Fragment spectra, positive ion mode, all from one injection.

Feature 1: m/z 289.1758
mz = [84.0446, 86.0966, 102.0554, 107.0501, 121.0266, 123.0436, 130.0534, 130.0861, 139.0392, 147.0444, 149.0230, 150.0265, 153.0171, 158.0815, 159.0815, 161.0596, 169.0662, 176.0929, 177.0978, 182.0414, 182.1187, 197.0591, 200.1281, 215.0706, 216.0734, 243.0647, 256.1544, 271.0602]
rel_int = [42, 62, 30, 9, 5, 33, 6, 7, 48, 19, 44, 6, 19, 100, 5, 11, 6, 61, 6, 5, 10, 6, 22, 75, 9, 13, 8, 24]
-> Ion C13H25N2O5+, likely [M+H]+ of C13H24N2O5; structure open. Likely class: Carboxylic acids and derivatives. Eluted at 188 s.
Annotated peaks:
- 84.0446 C4H6NO+
- 86.0966 C5H12N+
- 102.0554 C4H8NO2+
- 123.0436 C7H7O2+
- 130.0861 C6H12NO2+
- 139.0392 C7H7O3+
- 147.0444 C9H7O2+
- 149.0230 C8H5O3+
- 153.0171 C7H5O4+
- 158.0815 C7H12NO3+
- 161.0596 C10H9O2+
- 200.1281 C10H18NO3+

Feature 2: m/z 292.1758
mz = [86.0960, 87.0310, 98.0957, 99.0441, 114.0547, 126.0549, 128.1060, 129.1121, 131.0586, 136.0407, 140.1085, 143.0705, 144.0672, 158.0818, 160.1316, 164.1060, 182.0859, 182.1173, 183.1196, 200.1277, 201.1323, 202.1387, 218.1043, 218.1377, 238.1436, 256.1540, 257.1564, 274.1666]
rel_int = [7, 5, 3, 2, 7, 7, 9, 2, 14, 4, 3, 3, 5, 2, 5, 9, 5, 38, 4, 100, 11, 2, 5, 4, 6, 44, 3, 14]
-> Ion C13H26NO6+, likely [M+H]+ of C13H25NO6; structure open. Eluted at 182 s.
Annotated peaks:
- 86.0960 C5H12N+
- 114.0547 C5H8NO2+
- 126.0549 C6H8NO2+
- 128.1060 C7H14NO+
- 164.1060 C10H14NO+
- 182.1173 C10H16NO2+
- 200.1277 C10H18NO3+
- 218.1377 C10H20NO4+
- 238.1436 C13H20NO3+
- 256.1540 C13H22NO4+

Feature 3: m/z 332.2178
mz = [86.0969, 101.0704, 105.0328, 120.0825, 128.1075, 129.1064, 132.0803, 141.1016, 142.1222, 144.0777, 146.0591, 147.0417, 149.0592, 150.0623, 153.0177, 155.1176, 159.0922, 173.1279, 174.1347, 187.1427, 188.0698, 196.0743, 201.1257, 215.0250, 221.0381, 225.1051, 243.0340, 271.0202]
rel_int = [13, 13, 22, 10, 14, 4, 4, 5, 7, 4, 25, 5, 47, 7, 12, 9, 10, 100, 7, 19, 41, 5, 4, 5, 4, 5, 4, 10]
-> Fragments with one fitting formula: 128.1075 C7H14NO+, 101.0704 C4H9N2O+, 86.0969 C5H12N+. Eluted at 160 s.

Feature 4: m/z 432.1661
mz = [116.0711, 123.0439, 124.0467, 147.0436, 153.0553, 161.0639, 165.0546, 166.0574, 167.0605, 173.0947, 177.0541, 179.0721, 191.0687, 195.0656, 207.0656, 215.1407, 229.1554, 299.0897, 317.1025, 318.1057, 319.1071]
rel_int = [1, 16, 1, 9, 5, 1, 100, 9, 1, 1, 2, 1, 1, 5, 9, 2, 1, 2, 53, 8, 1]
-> Best ion formula, uncertain: C22H26NO8+. Eluted at 203 s.
Annotated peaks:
- 123.0439 C7H7O2+
- 147.0436 C9H7O2+
- 153.0553 C8H9O3+
- 165.0546 C9H9O3+
- 195.0656 C10H11O4+
- 207.0656 C11H11O4+
- 317.1025 C17H17O6+

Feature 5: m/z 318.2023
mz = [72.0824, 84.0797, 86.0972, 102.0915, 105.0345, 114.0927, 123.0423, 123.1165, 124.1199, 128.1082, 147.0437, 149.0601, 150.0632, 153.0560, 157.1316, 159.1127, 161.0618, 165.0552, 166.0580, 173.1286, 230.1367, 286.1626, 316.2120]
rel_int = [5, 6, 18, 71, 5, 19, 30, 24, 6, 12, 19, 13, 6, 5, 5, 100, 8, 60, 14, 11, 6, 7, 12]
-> Best ion formula, uncertain: C14H28N3O5+. The call may need more than this one scan. Eluted at 160 s.
Annotated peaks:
- 84.0797 C5H10N+
- 86.0972 C5H12N+
- 102.0915 C5H12NO+
- 123.0423 C5H5N3O+•
- 123.1165 C9H15+
- 147.0437 C9H7O2+
- 149.0601 C9H9O2+
- 159.1127 C7H15N2O2+
- 165.0552 C9H9O3+
- 173.1286 C8H17N2O2+

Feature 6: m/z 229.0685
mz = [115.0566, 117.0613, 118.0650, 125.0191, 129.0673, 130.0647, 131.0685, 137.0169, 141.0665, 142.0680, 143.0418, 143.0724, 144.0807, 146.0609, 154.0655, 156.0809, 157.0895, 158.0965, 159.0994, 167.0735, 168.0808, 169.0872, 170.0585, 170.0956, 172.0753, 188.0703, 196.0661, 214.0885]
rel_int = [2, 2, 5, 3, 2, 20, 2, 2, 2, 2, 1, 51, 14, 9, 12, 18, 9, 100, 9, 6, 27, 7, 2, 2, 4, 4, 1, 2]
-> Fragments with one fitting formula: 156.0809 C11H10N+. Eluted at 165 s.

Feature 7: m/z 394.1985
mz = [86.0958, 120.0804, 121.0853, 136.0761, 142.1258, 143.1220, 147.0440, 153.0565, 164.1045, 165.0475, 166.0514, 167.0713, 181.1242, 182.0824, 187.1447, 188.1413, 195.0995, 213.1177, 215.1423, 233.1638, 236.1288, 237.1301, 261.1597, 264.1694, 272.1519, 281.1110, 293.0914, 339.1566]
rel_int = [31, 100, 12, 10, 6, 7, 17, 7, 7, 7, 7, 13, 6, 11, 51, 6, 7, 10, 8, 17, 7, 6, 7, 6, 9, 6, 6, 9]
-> Ion C19H28N3O6+, likely [M+H]+ of C19H27N3O6; structure open. A better scan would help confirm this. Eluted at 173 s.
Possible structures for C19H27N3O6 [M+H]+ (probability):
- Leu-Phe-Asp, CC(C)CC(N)C(=O)NC(Cc1ccccc1)C(=O)NC(CC(=O)O)C(=O)O (0.14)
- Ile-Phe-Asp, CCC(C)C(N)C(=O)NC(Cc1ccccc1)C(=O)NC(CC(=O)O)C(=O)O (0.04)
- not listed (0.82)
Annotated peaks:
- 86.0958 C5H12N+
- 120.0804 C8H10N+
- 136.0761 C8H10NO+
- 147.0440 C9H7O2+
- 187.1447 C9H19N2O2+
- 215.1423 C15H19O+
- 233.1638 C14H21N2O+
- 236.1288 C13H18NO3+
- 261.1597 C15H21N2O2+
- 264.1694 C14H22N3O2+

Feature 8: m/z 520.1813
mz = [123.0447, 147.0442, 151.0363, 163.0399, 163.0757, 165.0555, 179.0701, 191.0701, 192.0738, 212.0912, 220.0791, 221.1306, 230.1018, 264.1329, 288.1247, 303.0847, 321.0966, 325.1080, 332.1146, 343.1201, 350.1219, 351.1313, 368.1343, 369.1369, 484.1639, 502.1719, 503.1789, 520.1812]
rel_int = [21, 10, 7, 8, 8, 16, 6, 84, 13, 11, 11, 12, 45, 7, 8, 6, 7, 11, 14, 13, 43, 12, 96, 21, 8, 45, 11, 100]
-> Ion C25H30NO11+, likely [M+H]+ of C25H29NO11; structure open. Eluted at 183 s.
Annotated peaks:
- 123.0447 C7H7O2+
- 147.0442 C9H7O2+
- 163.0757 C10H11O2+
- 165.0555 C9H9O3+
- 179.0701 C10H11O3+
- 191.0701 C11H11O3+
- 212.0912 C10H14NO4+
- 230.1018 C10H16NO5+
- 303.0847 C16H15O6+
- 321.0966 C16H17O7+
- 325.1080 C19H17O5+
- 343.1201 C22H17NO3+•
- 350.1219 C17H20NO7+
- 351.1313 C17H21NO7+•
- 368.1343 C17H22NO8+
- 502.1719 C25H28NO10+
- 503.1789 C25H29NO10+•
- 520.1812 C25H30NO11+ precursor

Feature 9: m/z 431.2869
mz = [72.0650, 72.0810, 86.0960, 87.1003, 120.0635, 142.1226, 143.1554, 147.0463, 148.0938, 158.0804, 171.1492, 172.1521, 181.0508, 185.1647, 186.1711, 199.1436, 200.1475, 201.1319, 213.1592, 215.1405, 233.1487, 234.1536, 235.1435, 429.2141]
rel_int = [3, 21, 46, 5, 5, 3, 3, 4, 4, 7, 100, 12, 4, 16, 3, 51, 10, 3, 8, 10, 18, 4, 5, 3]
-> Ion C20H39N4O6+, likely [M+H]+ of C20H38N4O6; structure open. Eluted at 174 s.
Possible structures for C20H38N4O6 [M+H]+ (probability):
- CC(C)CC(NC(=O)C(NC(=O)C(N)C(C)C)C(C)C)C(=O)NC(C(=O)O)C(C)O (in silico) (0.08)
- CCC(C)C(NC(=O)C(NC(=O)C(N)C(C)C)C(C)C)C(=O)NC(C(=O)O)C(C)O (in silico) (0.05)
- not listed (0.87)
Annotated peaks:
- 72.0810 C4H10N+
- 86.0960 C5H12N+
- 158.0804 C7H12NO3+
- 171.1492 C9H19N2O+
- 185.1647 C10H21N2O+
- 199.1436 C10H19N2O2+
- 213.1592 C11H21N2O2+
- 215.1405 C13H17N3+•
- 233.1487 C10H21N2O4+
- 235.1435 C13H19N2O2+

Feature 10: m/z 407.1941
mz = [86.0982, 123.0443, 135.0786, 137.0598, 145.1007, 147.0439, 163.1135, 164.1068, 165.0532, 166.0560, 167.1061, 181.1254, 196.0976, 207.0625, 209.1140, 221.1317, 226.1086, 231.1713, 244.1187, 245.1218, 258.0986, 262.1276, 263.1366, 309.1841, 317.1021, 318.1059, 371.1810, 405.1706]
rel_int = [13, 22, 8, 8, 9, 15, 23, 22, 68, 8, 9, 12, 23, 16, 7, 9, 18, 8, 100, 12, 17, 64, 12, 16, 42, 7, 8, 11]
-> Fragments with one fitting formula: 145.1007 C11H13+, 123.0443 C7H7O2+. Eluted at 188 s.

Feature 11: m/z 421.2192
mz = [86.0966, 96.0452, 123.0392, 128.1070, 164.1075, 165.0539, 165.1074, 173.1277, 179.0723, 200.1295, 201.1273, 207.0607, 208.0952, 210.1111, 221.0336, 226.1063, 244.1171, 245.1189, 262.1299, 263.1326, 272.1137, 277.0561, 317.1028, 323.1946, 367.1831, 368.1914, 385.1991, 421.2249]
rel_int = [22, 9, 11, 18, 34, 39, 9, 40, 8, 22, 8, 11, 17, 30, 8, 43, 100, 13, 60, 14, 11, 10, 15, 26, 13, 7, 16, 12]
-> Neutral losses: 2 H2O to 385.1991. Fragments with one fitting formula: 164.1075 C10H14NO+, 96.0452 C5H6NO+, 86.0966 C5H12N+. Eluted at 171 s.

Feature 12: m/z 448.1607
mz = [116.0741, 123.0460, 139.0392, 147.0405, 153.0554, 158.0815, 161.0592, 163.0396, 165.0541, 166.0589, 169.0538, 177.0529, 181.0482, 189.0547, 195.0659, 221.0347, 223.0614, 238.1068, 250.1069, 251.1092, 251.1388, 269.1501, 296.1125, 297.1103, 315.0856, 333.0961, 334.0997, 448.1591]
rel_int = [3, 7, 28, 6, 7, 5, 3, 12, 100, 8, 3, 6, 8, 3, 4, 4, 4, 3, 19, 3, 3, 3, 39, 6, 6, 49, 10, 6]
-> Fragments with one fitting formula: 153.0554 C8H9O3+, 139.0392 C7H7O3+. Eluted at 151 s.

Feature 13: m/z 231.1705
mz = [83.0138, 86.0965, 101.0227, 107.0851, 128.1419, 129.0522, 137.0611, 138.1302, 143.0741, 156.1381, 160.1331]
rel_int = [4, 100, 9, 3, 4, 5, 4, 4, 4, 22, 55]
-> Ion C11H23N2O3+, likely [M+H]+ of C11H22N2O3; structure open. Likely class: Carboxylic acids and derivatives. Eluted at 211 s.
Annotated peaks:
- 86.0965 C5H12N+
- 101.0227 C4H5O3+
- 156.1381 C9H18NO+
- 160.1331 C8H18NO2+

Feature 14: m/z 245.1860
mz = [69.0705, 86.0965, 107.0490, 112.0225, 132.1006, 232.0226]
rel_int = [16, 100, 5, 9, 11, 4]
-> Tentatively H-Leu-Ile-OH, CCC(C)C(NC(=O)C(N)CC(C)C)C(=O)O or a related isomer (C12H24N2O3, [M+H]+). Likely class: Carboxylic acids and derivatives. Eluted at 162 s.
Possible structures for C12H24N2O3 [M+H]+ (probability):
- Isoleucylisoleucine, CCC(C)C(N)C(=O)NC(C(=O)O)C(C)CC (0.06)
- Leucylleucine, CC(C)CC(N)C(=O)NC(CC(C)C)C(=O)O (0.05)
- H-Leu-Ile-OH, CCC(C)C(NC(=O)C(N)CC(C)C)C(=O)O (0.05)
- H-Ile-Leu-OH, CCC(C)C(N)C(=O)NC(CC(C)C)C(=O)O (0.04)
- not listed (0.80)
Annotated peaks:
- 69.0705 C5H9+
- 86.0965 C5H12N+
- 107.0490 C7H7O+

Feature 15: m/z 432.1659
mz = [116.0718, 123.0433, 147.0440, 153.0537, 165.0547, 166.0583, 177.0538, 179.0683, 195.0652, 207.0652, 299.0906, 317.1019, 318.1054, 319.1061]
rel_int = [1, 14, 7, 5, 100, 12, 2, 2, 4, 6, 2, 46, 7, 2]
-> Best ion formula, uncertain: C22H26NO8+. Eluted at 136 s.
Annotated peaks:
- 123.0433 C7H7O2+
- 147.0440 C9H7O2+
- 153.0537 C8H9O3+
- 165.0547 C9H9O3+
- 195.0652 C10H11O4+
- 207.0652 C11H11O4+
- 317.1019 C17H17O6+

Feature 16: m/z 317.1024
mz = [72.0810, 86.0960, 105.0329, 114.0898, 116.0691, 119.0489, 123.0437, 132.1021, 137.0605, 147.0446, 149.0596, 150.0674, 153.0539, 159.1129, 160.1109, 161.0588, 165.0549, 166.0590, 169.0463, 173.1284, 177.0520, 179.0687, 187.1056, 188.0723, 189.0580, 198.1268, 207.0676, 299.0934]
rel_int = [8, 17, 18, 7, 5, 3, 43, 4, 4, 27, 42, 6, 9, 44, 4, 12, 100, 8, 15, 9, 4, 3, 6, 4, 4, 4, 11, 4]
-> Fragments with one fitting formula: 86.0960 C5H12N+, 72.0810 C4H10N+. Eluted at 136 s.

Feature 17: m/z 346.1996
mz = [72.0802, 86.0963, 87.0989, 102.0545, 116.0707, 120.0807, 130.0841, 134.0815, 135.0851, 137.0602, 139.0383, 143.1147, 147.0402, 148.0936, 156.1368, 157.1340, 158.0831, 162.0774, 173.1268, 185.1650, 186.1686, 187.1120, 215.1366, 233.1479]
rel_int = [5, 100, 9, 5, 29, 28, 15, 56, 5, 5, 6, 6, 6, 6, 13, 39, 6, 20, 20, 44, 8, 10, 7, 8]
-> Fragments with one fitting formula: 157.1340 C8H17N2O+, 134.0815 C5H12NO3+, 120.0807 C8H10N+, 116.0707 C5H10NO2+, 102.0545 C4H8NO2+, 86.0963 C5H12N+. Eluted at 189 s.

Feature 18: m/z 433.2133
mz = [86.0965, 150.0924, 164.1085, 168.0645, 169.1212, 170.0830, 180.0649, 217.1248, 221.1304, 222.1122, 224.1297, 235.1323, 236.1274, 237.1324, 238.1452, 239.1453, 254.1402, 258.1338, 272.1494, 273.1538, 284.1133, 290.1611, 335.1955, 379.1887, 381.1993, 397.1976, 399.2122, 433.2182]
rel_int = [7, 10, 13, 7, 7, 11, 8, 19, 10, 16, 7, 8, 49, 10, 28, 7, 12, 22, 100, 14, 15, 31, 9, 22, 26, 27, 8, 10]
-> Fragments with one fitting formula: 86.0965 C5H12N+. Eluted at 213 s.

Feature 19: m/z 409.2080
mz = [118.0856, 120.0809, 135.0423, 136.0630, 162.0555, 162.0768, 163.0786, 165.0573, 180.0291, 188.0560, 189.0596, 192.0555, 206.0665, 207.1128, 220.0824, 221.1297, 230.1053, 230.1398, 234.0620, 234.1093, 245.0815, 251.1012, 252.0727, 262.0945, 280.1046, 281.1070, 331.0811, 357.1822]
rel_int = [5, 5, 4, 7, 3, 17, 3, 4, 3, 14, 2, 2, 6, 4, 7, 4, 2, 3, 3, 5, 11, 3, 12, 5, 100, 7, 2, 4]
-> Fragments with one fitting formula: 120.0809 C8H10N+, 118.0856 C5H12NO2+. Eluted at 201 s.

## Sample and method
Source given for the study: food metagenome
Instrument: maXis
This injection: extract: ethanol-water (9:1); setting: liquid; food category: beverage_alcoholic; method: C18 reverse phase UHPLC, ESI positive, Bruker maXis impact HD; material: beverage
Data set: GFOP - Food - Beverage - Data set 1
MassIVE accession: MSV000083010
